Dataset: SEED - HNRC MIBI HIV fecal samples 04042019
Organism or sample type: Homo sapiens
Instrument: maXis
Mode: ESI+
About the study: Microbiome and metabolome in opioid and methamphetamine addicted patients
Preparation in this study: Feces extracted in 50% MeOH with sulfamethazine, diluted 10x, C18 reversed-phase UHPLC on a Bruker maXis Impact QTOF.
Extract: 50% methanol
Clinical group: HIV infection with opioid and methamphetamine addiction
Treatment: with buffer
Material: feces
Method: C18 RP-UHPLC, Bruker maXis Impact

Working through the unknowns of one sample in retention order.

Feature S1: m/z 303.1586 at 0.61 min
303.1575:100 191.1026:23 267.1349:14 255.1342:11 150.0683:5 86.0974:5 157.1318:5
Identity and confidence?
Tentative composition C14H19N6O2+. A better scan would help confirm this.

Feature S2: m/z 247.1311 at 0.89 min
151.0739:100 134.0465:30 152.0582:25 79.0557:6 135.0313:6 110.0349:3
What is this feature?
Tentatively Nc1nc(N)c2ncn(C3C=CC(CO)C3)c2n1 (C11H14N6O, [M+H]+).
Candidates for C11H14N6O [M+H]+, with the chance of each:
- Nc1nc(N)c2ncn(C3C=CC(CO)C3)c2n1, p=0.61
- C=C1C(CO)C1Cn1cnc2c(N)nc(N)nc21, p=0.05
- cyclopent-2-en-1-yl-(2,6-diaminopurin-9-yl)methanol, Nc1nc(N)c2ncn(C(O)C3C=CCC3)c2n1, p=0.03
- something else, p=0.31
Fragment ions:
- m/z 79.0557 C6H7+
- m/z 134.0465 C5H4N5+
- m/z 135.0313 C5H3N4O+
- m/z 152.0582 C5H6N5O+ (loss of C6H9N)

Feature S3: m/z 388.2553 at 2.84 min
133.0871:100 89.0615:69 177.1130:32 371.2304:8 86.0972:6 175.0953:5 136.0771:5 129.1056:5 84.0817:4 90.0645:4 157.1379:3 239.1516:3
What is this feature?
Likely Octaethylene glycol, OCCOCCOCCOCCOCCOCCOCCOCCO (C16H34O9, [M+NH4]+). Likely class: Organooxygen compounds.
Candidates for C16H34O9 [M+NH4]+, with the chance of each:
- Octaethylene glycol, OCCOCCOCCOCCOCCOCCOCCOCCO, p=0.89
- something else, p=0.11
Fragment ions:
- m/z 89.0615 C4H9O2+ (*CCOCCO)
- m/z 133.0871 C6H13O3+ (*CCOCCOCCO)
- m/z 177.1130 C8H17O4+ (*CCOCCOCCOCCO)
- m/z 371.2304 C16H35O9+ (loss of NH3)

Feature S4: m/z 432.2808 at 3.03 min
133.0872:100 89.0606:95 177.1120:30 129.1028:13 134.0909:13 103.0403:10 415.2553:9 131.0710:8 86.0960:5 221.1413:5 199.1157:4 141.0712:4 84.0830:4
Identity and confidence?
Likely Nonaethylene glycol, OCCOCCOCCOCCOCCOCCOCCOCCOCCO (C18H38O10, [M+NH4]+). Likely class: Organooxygen compounds.
Candidates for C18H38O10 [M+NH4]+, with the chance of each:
- Nonaethylene glycol, OCCOCCOCCOCCOCCOCCOCCOCCOCCO, p=0.86
- something else, p=0.14
Fragment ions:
- m/z 89.0606 C4H9O2+ (*CCOCCO)
- m/z 103.0403 C4H7O3+
- m/z 131.0710 C6H11O3+
- m/z 133.0872 C6H13O3+ (*CCOCCOCCO)
- m/z 221.1413 C10H21O5+ (*CCOCCOCCOCCOCCO)
- m/z 415.2553 C18H39O10+ (loss of NH3)

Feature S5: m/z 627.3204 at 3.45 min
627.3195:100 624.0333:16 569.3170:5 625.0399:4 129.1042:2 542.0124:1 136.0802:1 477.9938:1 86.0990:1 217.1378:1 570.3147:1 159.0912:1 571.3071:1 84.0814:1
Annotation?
Low-mass fragments fit 129.1042 C6H13N2O+, 84.0814 C5H10N+. Formula: undetermined. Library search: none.

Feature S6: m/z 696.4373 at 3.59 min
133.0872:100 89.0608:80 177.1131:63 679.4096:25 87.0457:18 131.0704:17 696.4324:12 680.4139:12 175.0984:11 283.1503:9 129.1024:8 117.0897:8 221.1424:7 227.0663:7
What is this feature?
Likely HO-PEG15-OH, OCCOCCOCCOCCOCCOCCOCCOCCOCCOCCOCCOCCOCCOCCOCCO (C30H62O16, [M+NH4]+). Likely class: Organooxygen compounds.
Candidates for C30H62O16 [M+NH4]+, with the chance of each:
- HO-PEG15-OH, OCCOCCOCCOCCOCCOCCOCCOCCOCCOCCOCCOCCOCCOCCOCCO, p=0.86
- something else, p=0.14
Fragment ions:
- m/z 87.0457 C4H7O2+
- m/z 89.0608 C4H9O2+ (*CCOCCO)
- m/z 131.0704 C6H11O3+
- m/z 133.0872 C6H13O3+ (*CCOCCOCCO)
- m/z 175.0984 C8H15O4+
- m/z 177.1131 C8H17O4+ (*CCOCCOCCOCCO)
- m/z 283.1503 C22H19+

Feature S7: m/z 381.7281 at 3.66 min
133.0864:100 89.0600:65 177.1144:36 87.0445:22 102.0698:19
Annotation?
Low-mass fragments fit 89.0600 C4H9O2+, 87.0445 C4H7O2+. Often a marker: 89.0600 (polyethylene glycol unit); isomers are possible. Formula: undetermined. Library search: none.

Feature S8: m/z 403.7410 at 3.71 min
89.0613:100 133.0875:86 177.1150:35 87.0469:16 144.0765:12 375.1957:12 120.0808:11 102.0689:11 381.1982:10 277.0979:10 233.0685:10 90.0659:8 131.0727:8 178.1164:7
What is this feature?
Low-mass fragments fit 133.0875 C6H13O3+, 89.0613 C4H9O2+. Often a marker: 133.0875 (polyethylene glycol unit), 89.0613 (polyethylene glycol unit); isomers are possible. Formula: undetermined. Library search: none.

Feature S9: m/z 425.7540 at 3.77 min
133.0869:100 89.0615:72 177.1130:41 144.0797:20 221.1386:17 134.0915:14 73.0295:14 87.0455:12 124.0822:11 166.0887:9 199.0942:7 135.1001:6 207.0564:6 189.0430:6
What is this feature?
Low-mass fragments fit 166.0887 C9H12NO2+, 89.0615 C4H9O2+, 87.0455 C4H7O2+, 73.0295 C3H5O2+. Often a marker: 89.0615 (polyethylene glycol unit); isomers are possible. Formula: undetermined. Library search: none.

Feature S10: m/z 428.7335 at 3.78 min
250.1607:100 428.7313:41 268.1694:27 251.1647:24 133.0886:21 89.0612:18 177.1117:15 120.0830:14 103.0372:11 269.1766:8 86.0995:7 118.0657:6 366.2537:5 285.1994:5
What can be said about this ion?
Low-mass fragments fit 118.0657 C8H8N+, 89.0612 C4H9O2+. Often a marker: 89.0612 (polyethylene glycol unit); isomers are possible. Formula: undetermined. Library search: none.

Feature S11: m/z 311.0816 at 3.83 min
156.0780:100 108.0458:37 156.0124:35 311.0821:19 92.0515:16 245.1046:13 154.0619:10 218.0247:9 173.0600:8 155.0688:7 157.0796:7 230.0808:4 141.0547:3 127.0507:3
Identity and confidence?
Likely Sulfadimethoxine, COc1cc(NS(=O)(=O)c2ccc(N)cc2)nc(OC)n1 (C12H14N4O4S, [M+H]+). Likely class: Benzene and substituted derivatives.
Candidates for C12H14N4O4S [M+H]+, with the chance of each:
- Sulfadimethoxine, COc1cc(NS(=O)(=O)c2ccc(N)cc2)nc(OC)n1, p=0.79
- sulphamoprine, COc1cc(OC)nc(NS(=O)(=O)c2ccc(N)cc2)n1, p=0.09
- Sulfadoxine, COc1ncnc(NS(=O)(=O)c2ccc(N)cc2)c1OC, p=0.05
- something else, p=0.07
Fragment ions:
- m/z 108.0458 C6H6NO+
- m/z 154.0619 C6H8N3O2+ (*Nc1cc(OC)nc(OC)n1)
- m/z 156.0124 C6H6NO2S+ (*S(=O)(=O)c1ccc(N)cc1)
- m/z 156.0780 C6H10N3O2+ (*Nc1cc(OC)nc(OC)n1)
- m/z 218.0247 C6H8N3O4S+ (*S(=O)(=O)Nc1cc(OC)nc(OC)n1)
- m/z 245.1046 C12H13N4O2+ (loss of H2O2S)
- m/z 311.0821 C12H15N4O4S+ (precursor)

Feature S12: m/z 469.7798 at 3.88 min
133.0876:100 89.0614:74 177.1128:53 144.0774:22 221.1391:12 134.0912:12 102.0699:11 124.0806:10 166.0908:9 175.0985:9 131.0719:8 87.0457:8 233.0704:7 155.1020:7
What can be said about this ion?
Low-mass fragments fit 133.0876 C6H13O3+, 131.0719 C6H11O3+, 89.0614 C4H9O2+, 87.0457 C4H7O2+. Often a marker: 133.0876 (polyethylene glycol unit), 89.0614 (polyethylene glycol unit); isomers are possible. Formula: undetermined. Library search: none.

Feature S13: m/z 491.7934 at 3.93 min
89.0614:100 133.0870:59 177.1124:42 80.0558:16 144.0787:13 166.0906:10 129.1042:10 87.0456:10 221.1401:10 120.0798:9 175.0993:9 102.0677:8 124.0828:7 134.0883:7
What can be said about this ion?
Low-mass fragments fit 129.1042 C6H13N2O+, 89.0614 C4H9O2+, 87.0456 C4H7O2+. Often a marker: 89.0614 (polyethylene glycol unit); isomers are possible. Formula: undetermined. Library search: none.

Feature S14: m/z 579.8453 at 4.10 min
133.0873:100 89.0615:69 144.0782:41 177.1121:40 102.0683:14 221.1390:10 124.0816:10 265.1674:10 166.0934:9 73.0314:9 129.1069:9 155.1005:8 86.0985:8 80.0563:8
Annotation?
Low-mass fragments fit 89.0615 C4H9O2+. Often a marker: 89.0615 (polyethylene glycol unit); isomers are possible. Formula: undetermined. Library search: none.

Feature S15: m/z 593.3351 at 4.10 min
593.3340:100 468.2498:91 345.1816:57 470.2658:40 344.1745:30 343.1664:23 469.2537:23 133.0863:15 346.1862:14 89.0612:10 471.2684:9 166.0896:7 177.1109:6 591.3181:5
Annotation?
Tentatively Urobilinogen, CCC1=C(C)C(Cc2[nH]c(Cc3[nH]c(CC4NC(=O)C(C)=C4CC)c(C)c3CCC(=O)O)c(CCC(=O)O)c2C)NC1=O (C33H44N4O6, [M+H]+). Likely class: Tetrapyrroles and derivatives.
Candidates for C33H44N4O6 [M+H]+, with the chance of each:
- Urobilinogen, CCC1=C(C)C(Cc2[nH]c(Cc3[nH]c(CC4NC(=O)C(C)=C4CC)c(C)c3CCC(=O)O)c(CCC(=O)O)c2C)NC1=O, p=0.58
- CCC=C(C)C(Cc1[nH]c(C=C2N=C(CC3NC(=O)C(C)=C3CC)C(C)=C2CCC(=O)O)c(CCC(=O)O)c1C)NC=O, p=0.04
- CCC1=C(C)C(Cc2[nH]c(Cc3[nH]c(CC4NC(=O)C(CC)=C4C)c(C)c3CCC(=O)O)c(CCC(=O)O)c2C)NC1=O, p=0.04
- something else, p=0.34
Fragment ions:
- m/z 344.1745 C19H24N2O4+•
- m/z 468.2498 C26H34N3O5+
- m/z 470.2658 C26H36N3O5+
- m/z 593.3340 C33H45N4O6+ (precursor)

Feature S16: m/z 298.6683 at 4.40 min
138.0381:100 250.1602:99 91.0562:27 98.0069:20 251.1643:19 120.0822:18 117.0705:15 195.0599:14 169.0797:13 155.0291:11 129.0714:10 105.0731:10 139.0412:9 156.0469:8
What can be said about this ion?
Formula: undetermined. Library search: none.

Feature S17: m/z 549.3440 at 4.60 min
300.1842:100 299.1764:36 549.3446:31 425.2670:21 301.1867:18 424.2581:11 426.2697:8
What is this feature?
C32H45N4O4+; most likely C32H44N4O4 as [M+H]+. No structure assigned. Likely class: Tetrapyrroles and derivatives. A better scan would help confirm this.
Fragment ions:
- m/z 299.1764 C18H23N2O2+
- m/z 300.1842 C18H24N2O2+•
- m/z 549.3446 C32H45N4O4+ (precursor)

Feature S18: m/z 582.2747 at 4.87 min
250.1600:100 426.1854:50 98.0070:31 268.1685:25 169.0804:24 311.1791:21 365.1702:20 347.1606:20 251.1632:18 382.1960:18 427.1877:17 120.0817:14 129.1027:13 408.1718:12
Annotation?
Tentatively CNC(=O)NC(C(=O)NC(Cc1ccccc1)CC(O)C(Cc1ccccc1)NC(=O)OCc1cncs1)C(C)C (C30H39N5O5S, [M+H]+). Likely class: Carboxylic acids and derivatives.
Candidates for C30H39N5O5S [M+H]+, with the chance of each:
- CNC(=O)NC(C(=O)NC(Cc1ccccc1)CC(O)C(Cc1ccccc1)NC(=O)OCc1cncs1)C(C)C, p=0.65
- something else, p=0.35
Fragment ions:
- m/z 98.0070 C4H4NS+
- m/z 120.0817 C8H10N+
- m/z 129.1027 C6H13N2O+
- m/z 169.0804 C8H13N2S+
- m/z 268.1685 C13H22N3O3+
- m/z 365.1702 C22H25N2OS+

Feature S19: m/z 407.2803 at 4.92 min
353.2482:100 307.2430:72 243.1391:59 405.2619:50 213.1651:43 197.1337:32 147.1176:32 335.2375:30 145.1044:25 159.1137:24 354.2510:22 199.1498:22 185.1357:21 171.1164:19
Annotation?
Tentatively 3-alpha-7-beta-12-keto, CC(CCC(=O)O)C1CCC2C3C(O)CC4CC(O)CCC4(C)C3CC(=O)C12C (C24H38O5, [M+H]+). Likely class: Steroids and steroid derivatives. A better scan would help confirm this.
Candidates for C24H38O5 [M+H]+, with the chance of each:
- 3-alpha-7-beta-12-keto, CC(CCC(=O)O)C1CCC2C3C(O)CC4CC(O)CCC4(C)C3CC(=O)C12C, p=0.62
- CC(CCC(=O)O)C1CC(=O)C2C3CCC4CC(O)CCC4(C)C3CC(O)C12C, p=0.05
- something else, p=0.33
Fragment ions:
- m/z 147.1176 C11H15+
- m/z 197.1337 C15H17+
- m/z 199.1498 C15H19+
- m/z 213.1651 C16H21+
- m/z 307.2430 C23H31+
- m/z 335.2375 C24H31O+ (loss of H8O4)
- m/z 353.2482 C24H33O2+ (loss of 3 H2O)

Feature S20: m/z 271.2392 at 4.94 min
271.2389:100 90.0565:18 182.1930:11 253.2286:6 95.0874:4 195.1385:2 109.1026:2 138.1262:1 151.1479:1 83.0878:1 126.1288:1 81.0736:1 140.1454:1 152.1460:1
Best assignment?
Tentative composition C15H31N2O2+.
Fragment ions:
- m/z 90.0565 C3H8NO2+
- m/z 95.0874 C7H11+
- m/z 109.1026 C8H13+
- m/z 126.1288 C8H16N+
- m/z 140.1454 C9H18N+
- m/z 182.1930 C12H24N+ (loss of C3H7NO2)
- m/z 253.2286 C15H29N2O+ (loss of H2O)
- m/z 271.2389 C15H31N2O2+ (precursor)

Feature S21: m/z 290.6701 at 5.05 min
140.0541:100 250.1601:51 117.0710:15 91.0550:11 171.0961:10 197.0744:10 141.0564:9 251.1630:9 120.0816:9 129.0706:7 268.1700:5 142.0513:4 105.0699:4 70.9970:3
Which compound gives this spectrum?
Formula: undetermined. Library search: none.

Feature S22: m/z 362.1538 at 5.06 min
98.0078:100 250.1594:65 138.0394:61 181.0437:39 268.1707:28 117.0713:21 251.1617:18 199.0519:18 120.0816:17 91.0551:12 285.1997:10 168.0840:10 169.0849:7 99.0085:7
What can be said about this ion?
Low-mass fragments fit 120.0816 C8H10N+, 117.0713 C9H9+, 91.0551 C7H7+. Often a marker: 120.0816 (phenylalanine immonium); isomers are possible. Formula candidates: C18H24N3O3S+, score 0.48. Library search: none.

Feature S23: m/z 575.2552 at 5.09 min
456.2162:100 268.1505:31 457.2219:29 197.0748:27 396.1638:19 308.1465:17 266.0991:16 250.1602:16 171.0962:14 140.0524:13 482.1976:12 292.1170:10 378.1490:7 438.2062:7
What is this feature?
Tentatively CC(C)c1c(C(=O)Nc2ccccc2)c(-c2ccccc2)c(-c2ccc(F)cc2)n1CCC(O)CC(O)CC(=O)OO or a related isomer (C33H35FN2O6, [M+H]+).
Fragment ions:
- m/z 140.0524 C7H7FNO+
- m/z 197.0748 C9H10FN2O2+
- m/z 268.1505 C18H19FN+
- m/z 292.1170 C19H15FNO+
- m/z 456.2162 C30H29FO3+•

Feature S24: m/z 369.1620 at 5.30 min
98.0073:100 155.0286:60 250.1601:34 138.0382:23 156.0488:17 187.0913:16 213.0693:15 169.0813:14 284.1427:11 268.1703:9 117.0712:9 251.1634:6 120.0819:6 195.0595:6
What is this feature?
Low-mass fragments fit 120.0819 C8H10N+, 117.0712 C9H9+. Formula: undetermined. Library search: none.

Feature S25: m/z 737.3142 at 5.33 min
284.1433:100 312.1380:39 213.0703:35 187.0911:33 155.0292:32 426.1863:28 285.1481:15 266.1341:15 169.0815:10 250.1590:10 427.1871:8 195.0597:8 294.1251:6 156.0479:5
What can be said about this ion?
Tentatively Hydroxy Ritonavir, CC(C)C(NC(=O)N(C)Cc1csc(C(C)(C)O)n1)C(=O)NC(Cc1ccccc1)CC(O)C(Cc1ccccc1)NC(=O)OCc1cncs1 (C37H48N6O6S2, [M+H]+). Likely class: Carboxylic acids and derivatives.
Candidates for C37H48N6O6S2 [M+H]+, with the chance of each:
- Hydroxy Ritonavir, CC(C)C(NC(=O)N(C)Cc1csc(C(C)(C)O)n1)C(=O)NC(Cc1ccccc1)CC(O)C(Cc1ccccc1)NC(=O)OCc1cncs1, p=0.67
- something else, p=0.33
Fragment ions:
- m/z 155.0292 C6H7N2OS+
- m/z 169.0815 C8H13N2S+
- m/z 187.0911 C8H15N2OS+
- m/z 195.0597 C9H11N2OS+
- m/z 266.1341 C13H20N3OS+

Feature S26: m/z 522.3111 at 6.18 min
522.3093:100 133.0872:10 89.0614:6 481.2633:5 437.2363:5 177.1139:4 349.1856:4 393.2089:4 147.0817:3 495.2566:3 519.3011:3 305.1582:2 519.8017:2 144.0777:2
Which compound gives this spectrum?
Low-mass fragments fit 89.0614 C4H9O2+. Often a marker: 89.0614 (polyethylene glycol unit); isomers are possible. Formula: undetermined. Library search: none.

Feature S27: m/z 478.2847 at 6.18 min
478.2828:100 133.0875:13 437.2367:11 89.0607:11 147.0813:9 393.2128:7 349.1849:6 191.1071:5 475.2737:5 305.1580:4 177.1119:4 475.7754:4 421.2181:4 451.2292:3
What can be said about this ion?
Low-mass fragments fit 133.0875 C6H13O3+, 89.0607 C4H9O2+. Often a marker: 133.0875 (polyethylene glycol unit), 89.0607 (polyethylene glycol unit); isomers are possible. Formula: undetermined. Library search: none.

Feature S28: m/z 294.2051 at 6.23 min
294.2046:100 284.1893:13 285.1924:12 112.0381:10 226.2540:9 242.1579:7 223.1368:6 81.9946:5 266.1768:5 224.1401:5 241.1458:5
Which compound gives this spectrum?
Ion formula C15H29NNaO3+; adduct and structure open.

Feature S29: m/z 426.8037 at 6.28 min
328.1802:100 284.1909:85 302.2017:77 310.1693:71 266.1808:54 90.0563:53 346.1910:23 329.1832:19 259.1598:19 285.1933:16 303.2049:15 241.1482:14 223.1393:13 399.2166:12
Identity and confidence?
Low-mass fragments fit 90.0563 C3H8NO2+. Formula: undetermined. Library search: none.
